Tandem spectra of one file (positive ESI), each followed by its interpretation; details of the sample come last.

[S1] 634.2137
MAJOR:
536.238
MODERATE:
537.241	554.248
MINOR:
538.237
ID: Mass differences fit HPO3 to 554.248, H3PO4 to 536.238. Observed at 258 s.

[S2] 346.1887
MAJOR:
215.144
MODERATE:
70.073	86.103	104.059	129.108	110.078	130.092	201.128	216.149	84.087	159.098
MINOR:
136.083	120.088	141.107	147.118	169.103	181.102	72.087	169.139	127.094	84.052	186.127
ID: Small ions: 169.103 C13H13+, 147.118 C11H15+. Observed at 178 s.

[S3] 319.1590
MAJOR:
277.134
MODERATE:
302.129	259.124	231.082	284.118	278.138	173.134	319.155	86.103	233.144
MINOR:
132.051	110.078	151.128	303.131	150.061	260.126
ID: Candidate ion formulas, none certain: C19H19N4O+ 0.12. Small ions: 173.134 C13H17+. Observed at 176 s.

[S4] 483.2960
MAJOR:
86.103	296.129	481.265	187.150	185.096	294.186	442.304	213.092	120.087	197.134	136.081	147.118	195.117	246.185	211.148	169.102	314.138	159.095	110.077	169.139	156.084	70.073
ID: Small ions: 169.102 C13H13+, 147.118 C11H15+. Observed at 209 s.

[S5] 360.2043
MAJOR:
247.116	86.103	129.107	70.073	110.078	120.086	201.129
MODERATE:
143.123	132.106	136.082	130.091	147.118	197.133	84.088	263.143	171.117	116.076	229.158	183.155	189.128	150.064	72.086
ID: Small ions: 147.118 C11H15+. Observed at 194 s.

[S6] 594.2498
MAJOR:
478.265	335.241	460.254
MODERATE:
479.268	208.068	336.245	353.251	461.259	126.027	227.147 [C13H23OS+]	317.231	253.163 [C15H25OS+]	480.268
MINOR:
352.160	354.254	378.176	229.163 [C13H25OS+]	188.097	462.257	496.275 [C26H42NO6S+]	301.179 [C19H25O3+]	209.137 [C13H21S+]
ID: Ion C26H44NO10S2+, likely [M+H]+ of C26H43NO10S2; structure open. Class: Steroids and steroid derivatives. Observed at 247 s.

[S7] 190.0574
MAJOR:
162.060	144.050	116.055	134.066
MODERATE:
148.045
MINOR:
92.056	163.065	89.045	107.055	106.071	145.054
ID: Probably not a sample metabolite as such: aluminium adduct ion, AlC10H11O2+. Observed at 167 s.

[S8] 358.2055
MAJOR:
181.102 [C14H13+]	229.159 [C16H21O+]	209.097 [C15H13O+]
MODERATE:
70.072	84.050	86.103	132.107	199.112 [C14H15O+]	230.163
MINOR:
182.106	102.061	110.078	147.118 [C11H15+]	72.087	84.087
ID: Best ion formula, uncertain: C21H28NO4+. A better scan would help confirm this. Observed at 170 s.

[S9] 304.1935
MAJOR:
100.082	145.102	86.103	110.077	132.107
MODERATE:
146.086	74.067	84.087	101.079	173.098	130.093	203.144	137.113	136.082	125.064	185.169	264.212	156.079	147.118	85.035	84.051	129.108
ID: Small ions: 147.118 C11H15+, 145.102 C11H13+. Observed at 153 s.

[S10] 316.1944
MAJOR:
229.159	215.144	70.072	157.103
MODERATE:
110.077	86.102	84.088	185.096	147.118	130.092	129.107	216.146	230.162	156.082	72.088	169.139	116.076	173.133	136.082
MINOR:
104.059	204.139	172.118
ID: Small ions: 157.103 C12H13+, 156.082 C11H10N+, 147.118 C11H15+. Observed at 164 s.

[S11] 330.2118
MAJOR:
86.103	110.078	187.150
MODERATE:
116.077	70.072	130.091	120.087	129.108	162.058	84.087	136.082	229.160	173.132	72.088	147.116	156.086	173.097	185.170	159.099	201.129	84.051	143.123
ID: No confident match or formula. Observed at 177 s.

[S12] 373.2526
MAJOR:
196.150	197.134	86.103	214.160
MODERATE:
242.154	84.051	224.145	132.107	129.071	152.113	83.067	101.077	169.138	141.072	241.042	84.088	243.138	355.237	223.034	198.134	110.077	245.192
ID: Small ions: 141.072 C11H9+, 129.071 C10H9+. Observed at 203 s.

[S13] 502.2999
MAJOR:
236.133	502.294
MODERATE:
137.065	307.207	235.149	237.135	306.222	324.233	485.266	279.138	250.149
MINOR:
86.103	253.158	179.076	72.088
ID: Candidate ion formulas, none certain: C29H44NO4S+ 0.36. Observed at 214 s.

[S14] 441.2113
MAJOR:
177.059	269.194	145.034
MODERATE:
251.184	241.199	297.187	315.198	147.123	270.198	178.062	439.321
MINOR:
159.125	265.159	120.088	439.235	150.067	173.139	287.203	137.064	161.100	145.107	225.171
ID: Candidate ion formulas, none certain: C26H33O4S+ 0.29. Observed at 264 s.

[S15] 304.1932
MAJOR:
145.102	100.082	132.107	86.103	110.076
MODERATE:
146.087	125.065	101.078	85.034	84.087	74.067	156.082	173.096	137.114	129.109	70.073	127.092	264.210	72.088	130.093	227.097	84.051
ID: Small ions: 156.082 C11H10N+, 145.102 C11H13+. Observed at 155 s.

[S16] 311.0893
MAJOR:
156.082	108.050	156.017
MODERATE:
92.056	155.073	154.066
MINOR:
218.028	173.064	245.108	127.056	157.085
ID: Small ions: 156.082 C11H10N+, 127.056 C10H7+. Observed at 254 s.

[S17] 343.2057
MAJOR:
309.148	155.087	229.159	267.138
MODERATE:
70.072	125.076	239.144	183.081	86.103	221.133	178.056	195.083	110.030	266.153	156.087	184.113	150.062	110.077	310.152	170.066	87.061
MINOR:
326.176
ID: Probably not a sample metabolite as such: calcium adduct ion, CaC16H33NO4+. Observed at 166 s.

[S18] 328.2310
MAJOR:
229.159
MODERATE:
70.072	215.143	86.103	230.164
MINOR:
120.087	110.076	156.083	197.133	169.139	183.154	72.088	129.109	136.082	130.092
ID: Candidate ion formulas, none certain: C21H30NO2+ 0.18. Small ions: 156.083 C11H10N+. Observed at 187 s.

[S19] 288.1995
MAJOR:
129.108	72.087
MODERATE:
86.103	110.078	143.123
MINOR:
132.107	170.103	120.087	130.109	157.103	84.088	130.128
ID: Small ions: 157.103 C12H13+. Observed at 183 s.

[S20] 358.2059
MAJOR:
245.118 [C15H17O3+]
MODERATE:
70.072	86.103	129.108	110.077	181.104	84.088	130.093	147.118 [C11H15+]
MINOR:
156.082 [C11H10N+]	84.051	132.107	127.093	148.065	180.118	227.111	140.076	246.121	183.155	116.076	204.141 [C13H18NO+]	208.113 [C15H14N+]
ID: Best ion formula, uncertain: C21H28NO4+. A better scan would help confirm this. Observed at 158 s.

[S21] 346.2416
MAJOR:
187.149 [C14H19+]	86.103
MODERATE:
142.128	101.077	120.087	188.152
MINOR:
143.124	74.067	110.077
ID: Best ion formula, uncertain: C21H32NO3+. A better scan would help confirm this. Observed at 200 s.

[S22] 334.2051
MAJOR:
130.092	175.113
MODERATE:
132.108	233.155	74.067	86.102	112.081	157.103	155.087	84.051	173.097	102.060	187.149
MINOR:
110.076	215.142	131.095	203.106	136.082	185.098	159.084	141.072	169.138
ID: Small ions: 157.103 C12H13+, 155.087 C12H11+. Observed at 157 s.

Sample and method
Organism or sample type: Mus musculus
Acquired on: impact
Time: day 64 post-infection
Infection phase: post
Extract: 50% methanol
Material: feces
Health: healthy
Latitude and longitude as deposited: 32.84 N, 117.26 W
Method: LC-MS C18 positive ESI, maXis Impact
Treatment: uninfected control
Keywords: Chagas, fecal, Trypanosoma cruzi
Accession: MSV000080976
